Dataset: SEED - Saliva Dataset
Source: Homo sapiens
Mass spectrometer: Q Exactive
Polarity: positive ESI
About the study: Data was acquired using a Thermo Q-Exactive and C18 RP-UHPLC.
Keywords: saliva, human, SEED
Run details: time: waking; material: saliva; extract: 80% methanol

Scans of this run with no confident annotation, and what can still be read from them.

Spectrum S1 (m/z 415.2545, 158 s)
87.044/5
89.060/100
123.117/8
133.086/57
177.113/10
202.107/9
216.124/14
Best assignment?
Likely Nonaethylene glycol, OCCOCCOCCOCCOCCOCCOCCOCCOCCO (C18H38O10, [M+H]+). Likely class: Organooxygen compounds. Confidence 0.85.
Ranked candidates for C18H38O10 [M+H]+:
  Nonaethylene glycol, OCCOCCOCCOCCOCCOCCOCCOCCOCCO (85%)
  not listed (15%)
Assigned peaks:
  87.044 = C4H7O2+
  89.060 = C4H9O2+ (*CCOCCO)
  123.117 = C9H15+
  133.086 = C6H13O3+ (*CCOCCOCCO)
  177.113 = C8H17O4+ (*CCOCCOCCOCCO)

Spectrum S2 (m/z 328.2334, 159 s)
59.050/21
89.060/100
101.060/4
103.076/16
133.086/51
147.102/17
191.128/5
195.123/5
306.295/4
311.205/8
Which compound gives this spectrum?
Tentatively COCCOCCOCCOCCOCCOCCOC (C14H30O7, [M+NH4]+). Likely class: Organooxygen compounds. Confidence 0.59.
Ranked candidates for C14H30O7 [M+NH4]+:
  COCCOCCOCCOCCOCCOCCOC (59%)
  not listed (41%)
Assigned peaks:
  59.050 = C3H7O+
  89.060 = C4H9O2+
  101.060 = C5H9O2+
  103.076 = C5H11O2+
  133.086 = C6H13O3+
  147.102 = C7H15O3+
  195.123 = C8H19O5+

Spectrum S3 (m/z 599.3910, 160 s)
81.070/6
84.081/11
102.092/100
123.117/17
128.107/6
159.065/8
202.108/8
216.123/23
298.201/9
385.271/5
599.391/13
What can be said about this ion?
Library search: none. Ranked ion formulas (unconfirmed): C31H55N2O9+, score 0.81. Under C31H55N2O9+: assigned ions: 385.271 C20H37N2O5+, 298.201 C16H28NO4+, 216.123 C10H18NO4+, 202.108 C9H16NO4+, 159.065 C7H11O4+, 128.107 C7H14NO+, 123.117 C9H15+, 102.092 C5H12NO+, 84.081 C5H10N+, 81.070 C6H9+.

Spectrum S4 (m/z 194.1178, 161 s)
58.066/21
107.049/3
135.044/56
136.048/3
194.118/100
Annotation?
Tentatively (4-carboxyphenyl)methyl-trimethylazanium, C[N+](C)(C)Cc1ccc(C(=O)O)cc1 (C11H16NO2, [M]+). Confidence 0.58.
Ranked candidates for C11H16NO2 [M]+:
  (4-carboxyphenyl)methyl-trimethylazanium, C[N+](C)(C)Cc1ccc(C(=O)O)cc1 (58%)
  (3-carboxyphenyl)methyl-trimethylazanium, C[N+](C)(C)Cc1cccc(C(=O)O)c1 (6%)
  not listed (36%)
Assigned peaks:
  58.066 = C3H8N+
  107.049 = C7H7O+ (loss of C4H9NO)
  135.044 = C8H7O2+ (loss of C3H9N)
  194.118 = C11H16NO2+ precursor

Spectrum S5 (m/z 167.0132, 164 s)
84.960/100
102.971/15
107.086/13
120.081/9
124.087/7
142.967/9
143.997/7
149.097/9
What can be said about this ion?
Probably not a sample metabolite as such: calcium adduct ion, CaC5H7N2O2+. Confidence 0.86.

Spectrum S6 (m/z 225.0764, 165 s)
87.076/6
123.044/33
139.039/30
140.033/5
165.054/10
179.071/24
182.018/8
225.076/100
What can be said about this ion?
C11H13O5+; most likely C11H12O5 as [M+H]+. No structure assigned. Confidence 0.84.
Assigned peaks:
  123.044 = C7H7O2+
  139.039 = C7H7O3+ (loss of C4H6O2)
  165.054 = C9H9O3+ (loss of C2H4O2)
  179.071 = C10H11O3+ (loss of CH2O2)
  225.076 = C11H13O5+ precursor

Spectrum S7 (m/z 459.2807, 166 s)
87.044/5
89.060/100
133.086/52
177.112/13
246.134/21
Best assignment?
Likely decaethylene glycol, OCCOCCOCCOCCOCCOCCOCCOCCOCCOCCO (C20H42O11, [M+H]+). Likely class: Organooxygen compounds. Confidence 0.90.
Ranked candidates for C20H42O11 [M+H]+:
  decaethylene glycol, OCCOCCOCCOCCOCCOCCOCCOCCOCCOCCO (90%)
  not listed (10%)
Assigned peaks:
  87.044 = C4H7O2+
  89.060 = C4H9O2+ (*CCOCCO)
  133.086 = C6H13O3+ (*CCOCCOCCO)
  177.112 = C8H17O4+ (*CCOCCOCCOCCO)

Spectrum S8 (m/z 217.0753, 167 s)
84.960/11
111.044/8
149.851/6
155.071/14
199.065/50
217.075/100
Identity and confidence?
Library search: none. No confident formula. Mass differences fit H2O to 199.065. Fragments with one fitting formula: 155.071 C8H11O3+, 111.044 C6H7O2+.

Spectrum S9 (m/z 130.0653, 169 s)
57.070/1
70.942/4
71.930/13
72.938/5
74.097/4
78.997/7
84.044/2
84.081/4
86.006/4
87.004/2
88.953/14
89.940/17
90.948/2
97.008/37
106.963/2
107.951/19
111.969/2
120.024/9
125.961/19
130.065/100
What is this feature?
Best ion formula, uncertain: C9H8N+. May be an in-source fragment. Some main peaks are unassigned, so the spectrum may be mixed.

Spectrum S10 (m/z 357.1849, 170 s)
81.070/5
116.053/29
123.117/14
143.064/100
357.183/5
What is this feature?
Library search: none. Ranked ion formulas (unconfirmed): C17H29N2O4S+, score 0.82. Under C17H29N2O4S+: fragments: 143.064 C6H11N2S+, 123.117 C9H15+, 116.053 C5H10NS+, 81.070 C6H9+.

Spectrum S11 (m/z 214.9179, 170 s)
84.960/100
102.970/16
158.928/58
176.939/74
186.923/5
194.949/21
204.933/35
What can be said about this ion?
Likely inorganic or metal-containing ion. Confidence 0.80.

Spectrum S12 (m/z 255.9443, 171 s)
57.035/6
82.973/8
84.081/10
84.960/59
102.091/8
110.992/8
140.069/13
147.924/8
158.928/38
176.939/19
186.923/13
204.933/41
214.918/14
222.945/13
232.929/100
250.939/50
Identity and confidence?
Likely inorganic or metal-containing ion. Confidence 0.80.

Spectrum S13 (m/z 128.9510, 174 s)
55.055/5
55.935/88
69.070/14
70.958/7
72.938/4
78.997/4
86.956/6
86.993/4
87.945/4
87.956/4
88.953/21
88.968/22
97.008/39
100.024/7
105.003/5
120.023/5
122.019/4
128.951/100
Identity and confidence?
Likely inorganic or metal-containing ion. Confidence 0.80.

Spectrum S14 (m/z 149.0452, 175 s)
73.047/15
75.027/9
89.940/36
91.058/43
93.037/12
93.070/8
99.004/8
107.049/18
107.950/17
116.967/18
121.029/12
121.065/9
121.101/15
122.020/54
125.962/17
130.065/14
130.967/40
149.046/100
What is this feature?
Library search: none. No confident formula.

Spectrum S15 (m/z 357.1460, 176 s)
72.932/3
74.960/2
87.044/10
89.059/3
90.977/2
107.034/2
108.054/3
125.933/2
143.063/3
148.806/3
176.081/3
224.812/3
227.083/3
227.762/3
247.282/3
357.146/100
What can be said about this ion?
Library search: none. No confident formula. Fragments with one fitting formula: 107.034 C3H7O4+, 89.059 C4H9O2+, 87.044 C4H7O2+.
